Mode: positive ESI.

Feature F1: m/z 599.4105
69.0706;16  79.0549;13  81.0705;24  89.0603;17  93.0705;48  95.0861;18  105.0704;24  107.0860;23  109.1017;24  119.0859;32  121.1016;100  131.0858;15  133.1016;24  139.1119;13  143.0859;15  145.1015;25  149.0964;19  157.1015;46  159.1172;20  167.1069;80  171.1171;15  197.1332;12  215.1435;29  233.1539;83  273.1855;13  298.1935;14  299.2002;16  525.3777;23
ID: By mass alone: 171.1171 C13H15+, 159.1172 C12H15+, 157.1015 C12H13+, 149.0964 C10H13O+, 145.1015 C11H13+, 143.0859 C11H11+, 139.1119 C9H15O+, 133.1016 C10H13+, 131.0858 C10H11+, 119.0859 C9H11+, 109.1017 C8H13+, 107.0860 C8H11+, 105.0704 C8H9+, 95.0861 C7H11+, 93.0705 C7H9+, 89.0603 C4H9O2+, 81.0705 C6H9+, 79.0549 C6H7+. Commonly read as 89.0603 (polyethylene glycol unit), though other structures fit. tR 8.4 min.

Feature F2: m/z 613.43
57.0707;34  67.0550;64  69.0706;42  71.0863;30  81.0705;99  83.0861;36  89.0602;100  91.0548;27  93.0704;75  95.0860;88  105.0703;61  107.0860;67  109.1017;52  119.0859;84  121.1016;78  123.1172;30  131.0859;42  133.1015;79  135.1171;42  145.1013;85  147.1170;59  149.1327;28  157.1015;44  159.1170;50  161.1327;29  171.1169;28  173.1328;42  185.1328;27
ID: By mass alone: 173.1328 C13H17+, 171.1169 C13H15+, 161.1327 C12H17+, 159.1170 C12H15+, 157.1015 C12H13+, 149.1327 C11H17+, 147.1170 C11H15+, 145.1013 C11H13+, 135.1171 C10H15+, 133.1015 C10H13+, 131.0859 C10H11+, 123.1172 C9H15+, 119.0859 C9H11+, 109.1017 C8H13+, 107.0860 C8H11+, 105.0703 C8H9+, 95.0860 C7H11+, 93.0704 C7H9+, 91.0548 C7H7+, 89.0602 C4H9O2+, 83.0861 C6H11+, 81.0705 C6H9+, 69.0706 C5H9+. Commonly read as 91.0548 (benzyl or tropylium), 89.0602 (polyethylene glycol unit), though other structures fit. tR 8.5 min.

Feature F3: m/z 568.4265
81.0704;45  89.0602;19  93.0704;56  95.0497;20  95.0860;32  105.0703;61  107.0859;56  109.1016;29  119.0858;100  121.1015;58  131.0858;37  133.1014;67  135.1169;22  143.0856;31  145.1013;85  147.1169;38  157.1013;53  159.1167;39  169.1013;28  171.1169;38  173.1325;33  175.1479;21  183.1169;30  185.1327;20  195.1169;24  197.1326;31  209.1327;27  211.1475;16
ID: By mass alone: 173.1325 C13H17+, 171.1169 C13H15+, 169.1013 C13H13+, 159.1167 C12H15+, 157.1013 C12H13+, 147.1169 C11H15+, 145.1013 C11H13+, 143.0856 C11H11+, 135.1169 C10H15+, 133.1014 C10H13+, 131.0858 C10H11+, 119.0858 C9H11+, 109.1016 C8H13+, 107.0859 C8H11+, 105.0703 C8H9+, 95.0860 C7H11+, 95.0497 C6H7O+, 93.0704 C7H9+, 89.0602 C4H9O2+, 81.0704 C6H9+. Commonly read as 89.0602 (polyethylene glycol unit), though other structures fit. tR 8.4 min.

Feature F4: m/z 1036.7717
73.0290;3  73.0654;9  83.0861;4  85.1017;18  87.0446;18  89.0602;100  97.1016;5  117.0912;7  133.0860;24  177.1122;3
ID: By mass alone: 133.0860 C6H13O3+, 117.0912 C6H13O2+, 97.1016 C7H13+, 89.0602 C4H9O2+, 87.0446 C4H7O2+, 85.1017 C6H13+, 73.0654 C4H9O+. Commonly read as 133.0860 (polyethylene glycol unit), 89.0602 (polyethylene glycol unit), though other structures fit. tR 8.6 min.

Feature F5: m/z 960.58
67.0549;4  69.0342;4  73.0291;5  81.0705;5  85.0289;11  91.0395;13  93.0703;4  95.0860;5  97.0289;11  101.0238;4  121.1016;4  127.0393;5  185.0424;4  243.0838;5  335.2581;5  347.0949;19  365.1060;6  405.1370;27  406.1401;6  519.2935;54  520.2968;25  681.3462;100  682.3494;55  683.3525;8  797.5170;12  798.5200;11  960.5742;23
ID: By mass alone: 97.0289 C5H5O2+, 95.0860 C7H11+, 91.0395 C3H7O3+, 85.0289 C4H5O2+, 81.0705 C6H9+. tR 8.5 min.

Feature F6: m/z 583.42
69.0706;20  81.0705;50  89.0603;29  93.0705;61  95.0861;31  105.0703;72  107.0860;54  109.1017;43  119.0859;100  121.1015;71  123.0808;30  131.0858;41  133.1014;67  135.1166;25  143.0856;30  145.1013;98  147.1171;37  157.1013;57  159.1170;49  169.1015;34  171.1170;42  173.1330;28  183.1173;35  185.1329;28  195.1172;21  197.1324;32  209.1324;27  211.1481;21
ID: By mass alone: 173.1330 C13H17+, 171.1170 C13H15+, 169.1015 C13H13+, 159.1170 C12H15+, 157.1013 C12H13+, 147.1171 C11H15+, 145.1013 C11H13+, 143.0856 C11H11+, 135.1166 C10H15+, 133.1014 C10H13+, 131.0858 C10H11+, 123.0808 C8H11O+, 119.0859 C9H11+, 109.1017 C8H13+, 107.0860 C8H11+, 105.0703 C8H9+, 95.0861 C7H11+, 93.0705 C7H9+, 89.0603 C4H9O2+, 81.0705 C6H9+. Commonly read as 89.0603 (polyethylene glycol unit), though other structures fit. tR 8.5 min.

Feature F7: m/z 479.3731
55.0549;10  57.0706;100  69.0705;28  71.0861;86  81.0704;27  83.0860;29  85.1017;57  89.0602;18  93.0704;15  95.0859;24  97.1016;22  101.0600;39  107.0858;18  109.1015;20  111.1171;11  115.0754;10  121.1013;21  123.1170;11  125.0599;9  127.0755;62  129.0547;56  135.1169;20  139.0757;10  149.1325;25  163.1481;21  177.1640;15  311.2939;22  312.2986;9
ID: By mass alone: 163.1481 C12H19+, 149.1325 C11H17+, 139.0757 C8H11O2+, 135.1169 C10H15+, 129.0547 C6H9O3+, 127.0755 C7H11O2+, 125.0599 C7H9O2+, 123.1170 C9H15+, 115.0754 C6H11O2+, 111.1171 C8H15+, 109.1015 C8H13+, 107.0858 C8H11+, 101.0600 C5H9O2+, 97.1016 C7H13+, 95.0859 C7H11+, 93.0704 C7H9+, 89.0602 C4H9O2+, 85.1017 C6H13+, 83.0860 C6H11+, 81.0704 C6H9+, 71.0861 C5H11+, 69.0705 C5H9+. Commonly read as 89.0602 (polyethylene glycol unit), though other structures fit. tR 8.5 min.

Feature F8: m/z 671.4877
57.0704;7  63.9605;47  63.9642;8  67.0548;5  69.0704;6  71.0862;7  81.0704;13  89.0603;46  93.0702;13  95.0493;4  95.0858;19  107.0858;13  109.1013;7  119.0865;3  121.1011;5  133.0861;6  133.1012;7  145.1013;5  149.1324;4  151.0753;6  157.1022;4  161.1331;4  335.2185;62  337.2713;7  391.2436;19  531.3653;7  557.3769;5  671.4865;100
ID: By mass alone: 161.1331 C12H17+, 149.1324 C11H17+, 145.1013 C11H13+, 133.1012 C10H13+, 133.0861 C6H13O3+, 109.1013 C8H13+, 107.0858 C8H11+, 95.0858 C7H11+, 95.0493 C6H7O+, 93.0702 C7H9+, 89.0603 C4H9O2+, 81.0704 C6H9+, 69.0704 C5H9+, 67.0548 C5H7+, 57.0704 C4H9+. Commonly read as 89.0603 (polyethylene glycol unit), though other structures fit. tR 8.5 min.

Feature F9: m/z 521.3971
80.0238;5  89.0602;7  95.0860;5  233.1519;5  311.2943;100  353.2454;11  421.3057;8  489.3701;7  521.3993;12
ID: By mass alone: 95.0860 C7H11+, 89.0602 C4H9O2+. tR 8.4 min.

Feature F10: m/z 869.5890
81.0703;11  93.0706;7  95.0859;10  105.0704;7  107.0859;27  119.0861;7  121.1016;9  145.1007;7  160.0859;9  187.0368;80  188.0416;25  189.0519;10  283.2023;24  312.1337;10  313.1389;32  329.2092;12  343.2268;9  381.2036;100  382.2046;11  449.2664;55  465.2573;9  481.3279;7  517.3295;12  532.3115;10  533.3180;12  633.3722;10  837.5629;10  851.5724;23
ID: By mass alone: 119.0861 C9H11+, 107.0859 C8H11+, 105.0704 C8H9+, 95.0859 C7H11+, 81.0703 C6H9+. tR 8.5 min.

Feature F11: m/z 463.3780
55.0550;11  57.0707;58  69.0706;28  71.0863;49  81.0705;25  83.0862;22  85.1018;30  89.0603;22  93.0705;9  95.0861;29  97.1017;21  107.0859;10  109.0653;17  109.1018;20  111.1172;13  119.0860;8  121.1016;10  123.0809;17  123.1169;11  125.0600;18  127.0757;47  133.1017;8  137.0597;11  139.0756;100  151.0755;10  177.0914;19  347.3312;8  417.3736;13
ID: By mass alone: 133.1017 C10H13+, 127.0757 C7H11O2+, 125.0600 C7H9O2+, 123.1169 C9H15+, 123.0809 C8H11O+, 119.0860 C9H11+, 111.1172 C8H15+, 109.1018 C8H13+, 109.0653 C7H9O+, 107.0859 C8H11+, 97.1017 C7H13+, 95.0861 C7H11+, 93.0705 C7H9+, 89.0603 C4H9O2+, 85.1018 C6H13+, 83.0862 C6H11+, 81.0705 C6H9+. Commonly read as 89.0603 (polyethylene glycol unit), though other structures fit. tR 8.5 min.

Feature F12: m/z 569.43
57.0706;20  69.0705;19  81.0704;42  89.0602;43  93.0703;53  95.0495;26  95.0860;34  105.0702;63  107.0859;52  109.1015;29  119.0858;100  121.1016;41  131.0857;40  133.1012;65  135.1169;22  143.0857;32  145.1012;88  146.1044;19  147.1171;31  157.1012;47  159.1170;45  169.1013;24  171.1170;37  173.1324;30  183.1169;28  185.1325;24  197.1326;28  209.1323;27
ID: By mass alone: 173.1324 C13H17+, 171.1170 C13H15+, 169.1013 C13H13+, 159.1170 C12H15+, 157.1012 C12H13+, 147.1171 C11H15+, 145.1012 C11H13+, 143.0857 C11H11+, 135.1169 C10H15+, 133.1012 C10H13+, 131.0857 C10H11+, 119.0858 C9H11+, 109.1015 C8H13+, 107.0859 C8H11+, 105.0702 C8H9+, 95.0860 C7H11+, 95.0495 C6H7O+, 93.0703 C7H9+, 89.0602 C4H9O2+, 81.0704 C6H9+, 69.0705 C5H9+. Commonly read as 89.0602 (polyethylene glycol unit), though other structures fit. tR 8.4 min.

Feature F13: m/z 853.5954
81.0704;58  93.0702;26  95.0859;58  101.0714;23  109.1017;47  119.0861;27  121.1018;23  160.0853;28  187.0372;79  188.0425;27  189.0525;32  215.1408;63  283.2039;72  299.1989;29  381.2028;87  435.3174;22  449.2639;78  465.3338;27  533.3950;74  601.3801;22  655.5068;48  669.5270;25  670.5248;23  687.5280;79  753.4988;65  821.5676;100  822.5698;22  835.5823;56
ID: By mass alone: 119.0861 C9H11+, 109.1017 C8H13+, 101.0714 C4H9N2O+, 95.0859 C7H11+, 93.0702 C7H9+, 81.0704 C6H9+. tR 8.5 min.

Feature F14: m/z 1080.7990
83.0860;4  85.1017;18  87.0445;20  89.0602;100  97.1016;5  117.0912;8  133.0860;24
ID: By mass alone: 133.0860 C6H13O3+, 117.0912 C6H13O2+, 97.1016 C7H13+, 89.0602 C4H9O2+, 87.0445 C4H7O2+, 85.1017 C6H13+. Commonly read as 133.0860 (polyethylene glycol unit), 89.0602 (polyethylene glycol unit), though other structures fit. tR 8.5 min.

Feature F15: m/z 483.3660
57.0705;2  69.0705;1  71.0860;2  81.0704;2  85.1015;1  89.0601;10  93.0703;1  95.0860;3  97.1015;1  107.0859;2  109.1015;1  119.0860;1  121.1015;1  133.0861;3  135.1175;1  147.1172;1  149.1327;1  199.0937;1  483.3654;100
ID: By mass alone: 149.1327 C11H17+, 147.1172 C11H15+, 135.1175 C10H15+, 133.0861 C6H13O3+, 109.1015 C8H13+, 107.0859 C8H11+, 97.1015 C7H13+, 95.0860 C7H11+, 93.0703 C7H9+, 89.0601 C4H9O2+, 85.1015 C6H13+, 81.0704 C6H9+, 71.0860 C5H11+, 69.0705 C5H9+, 57.0705 C4H9+. Commonly read as 133.0861 (polyethylene glycol unit), 89.0601 (polyethylene glycol unit), though other structures fit. tR 8.5 min.

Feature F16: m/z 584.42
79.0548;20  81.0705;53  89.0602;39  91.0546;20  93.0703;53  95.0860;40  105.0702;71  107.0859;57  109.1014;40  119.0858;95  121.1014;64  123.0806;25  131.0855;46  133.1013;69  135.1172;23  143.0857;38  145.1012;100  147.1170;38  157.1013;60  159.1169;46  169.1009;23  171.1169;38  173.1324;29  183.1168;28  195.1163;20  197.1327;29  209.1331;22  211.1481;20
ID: By mass alone: 173.1324 C13H17+, 171.1169 C13H15+, 159.1169 C12H15+, 157.1013 C12H13+, 147.1170 C11H15+, 145.1012 C11H13+, 143.0857 C11H11+, 135.1172 C10H15+, 133.1013 C10H13+, 131.0855 C10H11+, 123.0806 C8H11O+, 119.0858 C9H11+, 109.1014 C8H13+, 107.0859 C8H11+, 105.0702 C8H9+, 95.0860 C7H11+, 93.0703 C7H9+, 91.0546 C7H7+, 89.0602 C4H9O2+, 81.0705 C6H9+, 79.0548 C6H7+. Commonly read as 91.0546 (benzyl or tropylium), 89.0602 (polyethylene glycol unit), though other structures fit. tR 8.4 min.

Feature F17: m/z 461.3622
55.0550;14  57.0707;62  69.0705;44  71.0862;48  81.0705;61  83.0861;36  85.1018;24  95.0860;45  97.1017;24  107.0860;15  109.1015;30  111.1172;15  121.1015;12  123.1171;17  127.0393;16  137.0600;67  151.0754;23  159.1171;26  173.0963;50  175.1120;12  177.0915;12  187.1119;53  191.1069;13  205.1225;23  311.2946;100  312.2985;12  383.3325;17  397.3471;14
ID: By mass alone: 159.1171 C12H15+, 127.0393 C6H7O3+, 123.1171 C9H15+, 111.1172 C8H15+, 109.1015 C8H13+, 107.0860 C8H11+, 97.1017 C7H13+, 95.0860 C7H11+, 85.1018 C6H13+, 83.0861 C6H11+, 81.0705 C6H9+, 71.0862 C5H11+, 69.0705 C5H9+. tR 8.5 min.

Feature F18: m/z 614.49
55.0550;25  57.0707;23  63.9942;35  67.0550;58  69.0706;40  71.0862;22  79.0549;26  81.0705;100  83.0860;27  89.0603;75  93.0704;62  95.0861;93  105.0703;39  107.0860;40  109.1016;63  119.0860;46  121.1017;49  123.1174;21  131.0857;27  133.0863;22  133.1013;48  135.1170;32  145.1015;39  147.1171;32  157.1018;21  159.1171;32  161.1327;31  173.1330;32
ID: By mass alone: 173.1330 C13H17+, 161.1327 C12H17+, 159.1171 C12H15+, 157.1018 C12H13+, 147.1171 C11H15+, 145.1015 C11H13+, 135.1170 C10H15+, 133.1013 C10H13+, 133.0863 C6H13O3+, 131.0857 C10H11+, 123.1174 C9H15+, 119.0860 C9H11+, 109.1016 C8H13+, 107.0860 C8H11+, 105.0703 C8H9+, 95.0861 C7H11+, 93.0704 C7H9+, 89.0603 C4H9O2+, 83.0860 C6H11+, 81.0705 C6H9+, 79.0549 C6H7+, 71.0862 C5H11+. Commonly read as 133.0863 (polyethylene glycol unit), 89.0603 (polyethylene glycol unit), though other structures fit. tR 8.5 min.

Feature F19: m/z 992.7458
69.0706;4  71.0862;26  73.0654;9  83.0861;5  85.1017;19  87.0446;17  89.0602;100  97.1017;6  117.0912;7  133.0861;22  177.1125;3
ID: By mass alone: 133.0861 C6H13O3+, 117.0912 C6H13O2+, 97.1017 C7H13+, 89.0602 C4H9O2+, 87.0446 C4H7O2+, 85.1017 C6H13+, 83.0861 C6H11+, 73.0654 C4H9O+, 71.0862 C5H11+. Commonly read as 133.0861 (polyethylene glycol unit), 89.0602 (polyethylene glycol unit), though other structures fit. tR 8.6 min.

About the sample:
Organism: Euphorbiaceae
Instrument: Q-Exactive Plus
Preparation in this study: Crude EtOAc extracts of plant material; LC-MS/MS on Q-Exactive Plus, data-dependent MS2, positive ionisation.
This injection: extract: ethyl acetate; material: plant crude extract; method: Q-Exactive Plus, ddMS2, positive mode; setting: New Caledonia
Data set: New Caledonian Euphorbiaceae part2
Accession: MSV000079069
